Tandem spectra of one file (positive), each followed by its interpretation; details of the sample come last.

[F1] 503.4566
'81.070','3'
'83.085','4'
'95.087','6' [C7H11+]
'107.050','4' [C7H7O+]
'109.100','5' [C8H13+]
'111.044','6' [C6H7O2+]
'111.118','4'
'121.101','40' [C9H13+]
'123.115','4' [C9H15+]
'125.060','9' [C7H9O2+]
'149.095','34' [C10H13O+]
'149.131','6' [C11H17+]
'150.135','4'
'163.145','7' [C7H19N2O2+]
'167.106','100' [C10H15O2+]
'168.109','4'
'175.146','3'
'178.164','3'
'194.199','4'
'203.179','7' [C15H23+]
'204.186','6'
'205.190','4'
'206.198','6'
'218.193','6'
'219.206','4' [C11H27N2O2+]
'220.211','4'
'233.234','3'
'300.278','3'
'340.311','3'
'410.386','4'
'423.398','6'
'424.401','33'
'425.407','14'
'445.403','80' [C30H53O2+ (loss of C2H6N2)]
'446.407','14'
'489.413','4'
Result: Best ion formula, uncertain: C32H59N2O2+. Another ion of the same compound would help confirm this. RT 19.0 min.

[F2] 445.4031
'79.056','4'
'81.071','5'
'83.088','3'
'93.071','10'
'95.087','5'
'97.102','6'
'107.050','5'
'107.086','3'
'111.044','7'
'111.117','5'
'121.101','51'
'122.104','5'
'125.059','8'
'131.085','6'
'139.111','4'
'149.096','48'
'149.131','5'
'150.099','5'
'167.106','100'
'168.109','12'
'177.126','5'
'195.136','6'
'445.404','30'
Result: Tentative formulas, best first: C30H53O2+ 0.73; C25H53N2O4+ 0.08. Under C30H53O2+: fragment formulas: 195.136 C12H19O2+, 177.126 C12H17O+, 167.106 C10H15O2+, 149.131 C11H17+, 149.096 C10H13O+, 139.111 C9H15O+, 131.085 C10H11+, 125.059 C7H9O2+, 121.101 C9H13+, 111.117 C8H15+, 111.044 C6H7O2+, 107.050 C7H7O+, 97.102 C7H13+, 95.087 C7H11+, 93.071 C7H9+, 81.071 C6H9+. RT 18.8 min.

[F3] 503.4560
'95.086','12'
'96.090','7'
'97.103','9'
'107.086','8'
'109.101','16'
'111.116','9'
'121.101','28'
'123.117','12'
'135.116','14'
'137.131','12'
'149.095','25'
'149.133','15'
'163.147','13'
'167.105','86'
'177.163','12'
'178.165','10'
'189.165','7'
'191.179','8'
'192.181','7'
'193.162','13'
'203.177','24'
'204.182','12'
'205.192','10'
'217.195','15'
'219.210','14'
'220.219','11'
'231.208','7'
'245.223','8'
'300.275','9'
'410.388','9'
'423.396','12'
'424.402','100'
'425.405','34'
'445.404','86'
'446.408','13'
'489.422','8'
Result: Tentative formulas, best first: C32H59N2O2+ 0.39. Fragments with one fitting formula: 123.117 C9H15+, 111.116 C8H15+, 107.086 C8H11+, 97.103 C7H13+. RT 19.0 min.

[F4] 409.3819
'81.071','7' [C6H9+]
'95.087','15' [C7H11+]
'97.102','4' [C7H13+]
'107.085','4'
'109.101','45' [C8H13+]
'110.106','4'
'121.102','7' [C9H13+]
'123.117','19' [C9H15+]
'124.118','5'
'133.101','4'
'135.117','10' [C10H15+]
'137.095','7'
'137.133','11' [C10H17+]
'149.131','20' [C11H17+]
'151.110','6'
'155.106','100'
'156.110','16'
'163.148','14' [C12H19+]
'169.122','56'
'170.125','10'
'177.164','7' [C13H21+]
'183.137','12'
'189.163','9' [C14H21+]
'191.179','35' [C14H23+]
'192.181','6'
'203.179','15' [C15H23+]
'205.194','16' [C15H25+]
'217.194','12' [C16H25+]
'219.210','18' [C16H27+]
'220.212','4'
'231.208','7' [C17H27+]
'259.241','4' [C19H31+]
'271.240','7' [C20H31+]
'327.303','5' [C24H39+ (loss of C6H10)]
'407.388','5'
'409.382','74' [C30H49+ precursor]
Result: Composition C30H49+; not identified further. RT 18.9 min.

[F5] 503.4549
'79.056','9'
'81.071','4'
'83.023','6' [C3H3N2O+]
'83.087','6'
'93.071','15' [C7H9+]
'95.088','7'
'97.102','16' [C7H13+]
'109.098','3'
'111.043','8' [C6H7O2+]
'111.118','4' [C8H15+]
'121.100','65' [C9H13+]
'125.058','4'
'125.131','4'
'139.112','8' [C9H15O+]
'149.095','56' [C10H13O+]
'149.133','8' [C11H17+]
'150.097','4'
'151.110','7' [C10H15O+]
'167.106','100' [C10H15O2+]
'168.106','7'
'177.124','5'
'193.159','20' [C13H21O+]
'195.137','8' [C12H19O2+]
'211.167','9' [C13H23O2+]
'217.193','3'
'301.286','6'
'383.365','81'
'384.369','24'
'385.368','5'
'441.367','5'
'445.402','86' [C30H53O2+ (loss of C2H6N2)]
'445.474','6'
'446.403','22'
'465.368','3'
'489.414','12'
'501.497','5'
Result: Best ion formula, uncertain: C32H59N2O2+. Another ion of the same compound would help confirm this. RT 18.8 min.

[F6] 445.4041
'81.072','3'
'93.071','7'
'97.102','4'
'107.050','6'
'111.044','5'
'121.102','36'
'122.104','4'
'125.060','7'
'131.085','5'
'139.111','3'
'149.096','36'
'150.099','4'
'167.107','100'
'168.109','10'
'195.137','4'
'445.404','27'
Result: Tentative formulas, best first: C30H53O2+ 0.71. Under C30H53O2+: peaks explained: 167.107 C10H15O2+, 149.096 C10H13O+, 131.085 C10H11+, 125.060 C7H9O2+, 121.102 C9H13+, 111.044 C6H7O2+, 107.050 C7H7O+, 97.102 C7H13+, 93.071 C7H9+. RT 18.9 min.

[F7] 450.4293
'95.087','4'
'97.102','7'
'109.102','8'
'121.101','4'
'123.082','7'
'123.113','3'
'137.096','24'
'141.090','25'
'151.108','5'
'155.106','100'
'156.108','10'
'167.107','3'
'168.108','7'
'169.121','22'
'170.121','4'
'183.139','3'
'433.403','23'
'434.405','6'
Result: Tentative formulas, best first: C29H56NO2+ 0.88. Under C29H56NO2+: fragment formulas: 433.403 C29H53O2+, 169.121 C10H17O2+, 155.106 C9H15O2+, 141.090 C8H13O2+, 137.096 C9H13O+, 123.082 C8H11O+, 121.101 C9H13+, 109.102 C8H13+, 97.102 C7H13+. Mass differences fit NH3 to 433.403. RT 19.0 min.

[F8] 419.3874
'79.057','5'
'81.071','5' [C6H9+]
'93.071','12' [C7H9+]
'95.087','4' [C7H11+]
'107.050','10' [C7H7O+]
'111.044','9' [C6H7O2+]
'121.101','69' [C9H13+]
'122.104','6'
'125.060','13' [C7H9O2+]
'131.085','10' [C10H11+]
'139.111','6' [C9H15O+]
'149.096','44' [C10H13O+]
'150.099','5'
'167.106','100' [C10H15O2+]
'168.109','13'
'419.387','22' [C28H51O2+ precursor]
Result: Best ion formula, uncertain: C28H51O2+. RT 19.0 min.

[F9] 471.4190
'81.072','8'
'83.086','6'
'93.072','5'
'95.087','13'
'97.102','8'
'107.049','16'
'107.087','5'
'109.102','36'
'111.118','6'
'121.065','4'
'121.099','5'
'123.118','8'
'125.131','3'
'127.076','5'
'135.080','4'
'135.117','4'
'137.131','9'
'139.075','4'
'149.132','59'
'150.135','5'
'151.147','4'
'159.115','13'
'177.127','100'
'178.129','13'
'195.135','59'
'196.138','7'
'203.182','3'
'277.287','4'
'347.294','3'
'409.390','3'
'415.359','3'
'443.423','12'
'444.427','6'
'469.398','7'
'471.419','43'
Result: Tentative formulas, best first: C32H55O2+ 0.76. Under C32H55O2+: main product ions: 443.423 C31H55O+, 277.287 C20H37+, 195.135 C12H19O2+, 177.127 C12H17O+, 159.115 C12H15+, 149.132 C11H17+, 137.131 C10H17+, 135.117 C10H15+, 135.080 C9H11O+, 127.076 C7H11O2+, 123.118 C9H15+, 121.099 C9H13+, 111.118 C8H15+, 109.102 C8H13+, 107.087 C8H11+, 107.049 C7H7O+, 97.102 C7H13+, 95.087 C7H11+, 83.086 C6H11+. Mass differences fit CO to 443.423. RT 18.9 min.

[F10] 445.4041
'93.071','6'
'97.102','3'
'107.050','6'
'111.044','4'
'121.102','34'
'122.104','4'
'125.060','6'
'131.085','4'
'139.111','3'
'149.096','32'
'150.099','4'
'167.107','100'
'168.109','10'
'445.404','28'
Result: Tentative formulas, best first: C30H53O2+ 0.62. Under C30H53O2+: peaks explained: 167.107 C10H15O2+, 149.096 C10H13O+, 131.085 C10H11+, 125.060 C7H9O2+, 121.102 C9H13+, 111.044 C6H7O2+, 107.050 C7H7O+, 93.071 C7H9+. RT 18.9 min.

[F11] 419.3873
'79.057','5'
'81.072','6'
'85.103','4'
'93.071','13' [C7H9+]
'95.087','5' [C7H11+]
'107.050','9' [C7H7O+]
'111.044','10' [C6H7O2+]
'121.102','67' [C9H13+]
'122.105','7'
'125.060','13' [C7H9O2+]
'131.085','9' [C10H11+]
'139.111','6' [C9H15O+]
'149.096','42' [C10H13O+]
'150.099','5'
'167.107','100' [C10H15O2+]
'168.109','12'
'419.388','19' [C28H51O2+ precursor]
Result: Best ion formula, uncertain: C28H51O2+. RT 19.0 min.

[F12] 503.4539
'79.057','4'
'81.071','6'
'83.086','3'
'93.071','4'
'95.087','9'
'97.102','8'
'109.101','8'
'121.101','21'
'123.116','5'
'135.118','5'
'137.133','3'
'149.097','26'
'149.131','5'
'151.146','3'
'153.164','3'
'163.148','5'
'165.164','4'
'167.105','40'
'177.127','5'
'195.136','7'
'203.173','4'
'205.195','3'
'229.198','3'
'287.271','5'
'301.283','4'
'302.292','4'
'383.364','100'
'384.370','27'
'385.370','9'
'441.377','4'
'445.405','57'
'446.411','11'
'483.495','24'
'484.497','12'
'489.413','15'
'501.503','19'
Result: Fragments with one fitting formula: 97.102 C7H13+, 81.071 C6H9+. RT 18.8 min.

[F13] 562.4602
'81.073','4'
'95.087','5' [C7H11+]
'109.101','7' [C8H13+]
'135.117','4'
'137.131','10' [C10H17+]
'149.131','6' [C11H17+]
'151.152','5'
'163.149','5' [C12H19+]
'177.164','3'
'179.180','5' [C13H23+]
'189.164','9' [C14H21+]
'191.181','8' [C14H23+]
'193.192','3'
'203.179','11' [C15H23+]
'205.193','5' [C15H25+]
'217.191','5'
'231.209','6' [C17H27+]
'257.225','5' [C19H29+]
'259.239','9' [C19H31+]
'271.242','4' [C20H31+]
'285.258','4'
'409.381','100' [C30H49+]
'409.446','3'
'410.385','29'
'411.388','6'
'547.437','4'
Result: Best ion formula, uncertain: C38H60NO2+. Class: Prenol lipids. RT 18.8 min.

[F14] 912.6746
'311.111','9'
'333.096','5'
'351.107','38'
'352.110','7'
'369.117','4'
'390.154','3'
'407.169','27'
'408.169','7'
'425.181','28'
'426.183','6'
'463.230','3'
'464.230','5'
'465.229','3'
'467.386','100'
'468.388','32'
'469.392','4'
'481.243','35'
'482.245','9'
'537.306','28'
'538.309','8'
'553.375','3'
'593.369','15'
'594.372','4'
'611.380','4' [C31H56NaO10+]
'649.430','7'
'650.432','4'
'723.505','21' [C39H72NaO10+]
'724.505','9'
'725.517','4'
'779.566','5' [C43H80NaO10+]
'835.630','12'
'836.632','6'
'912.674','8' [C49H95NNaO12+ precursor]
Result: Best ion formula, uncertain: C49H95NNaO12+. Another ion of the same compound would help confirm this. RT 19.0 min.

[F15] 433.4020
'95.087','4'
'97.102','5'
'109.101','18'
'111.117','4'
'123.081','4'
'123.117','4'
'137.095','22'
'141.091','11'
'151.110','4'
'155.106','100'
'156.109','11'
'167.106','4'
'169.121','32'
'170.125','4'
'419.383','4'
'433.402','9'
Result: Tentative formulas, best first: C29H53O2+ 0.69. Under C29H53O2+: assigned ions: 169.121 C10H17O2+, 155.106 C9H15O2+, 151.110 C10H15O+, 141.091 C8H13O2+, 137.095 C9H13O+, 111.117 C8H15+, 109.101 C8H13+, 97.102 C7H13+. RT 19.0 min.

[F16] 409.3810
'81.072','17' [C6H9+]
'95.086','31' [C7H11+]
'97.102','7' [C7H13+]
'107.085','7' [C8H11+]
'109.101','48' [C8H13+]
'111.118','7' [C8H15+]
'121.101','15' [C9H13+]
'123.117','33' [C9H15+]
'135.116','16' [C10H15+]
'137.100','7'
'137.132','25' [C10H17+]
'147.117','7' [C11H15+]
'149.133','24' [C11H17+]
'150.137','7'
'155.105','77'
'156.110','15'
'161.132','7' [C12H17+]
'163.146','24' [C12H19+]
'169.121','82'
'170.125','8'
'177.163','14' [C13H21+]
'183.137','81'
'184.140','18'
'189.163','16' [C14H21+]
'191.178','61' [C14H23+]
'192.182','9'
'203.178','29' [C15H23+]
'205.193','30' [C15H25+]
'217.195','20' [C16H25+]
'219.210','30' [C16H27+]
'231.212','10' [C17H27+]
'257.225','6' [C19H29+]
'271.244','8' [C20H31+]
'285.254','6' [C21H33+]
'407.375','7'
'409.383','100' [C30H49+ precursor]
Result: Composition C30H49+; not identified further. RT 18.9 min.

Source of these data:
Sample origin: Euphorbia milii
Acquired on: Maxis II q-TOF
Preparation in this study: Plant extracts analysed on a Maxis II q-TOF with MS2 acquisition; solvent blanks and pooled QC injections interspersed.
Material: stem
Project: Various plant parts
Keywords: Euphorbia, LC-MS
Repository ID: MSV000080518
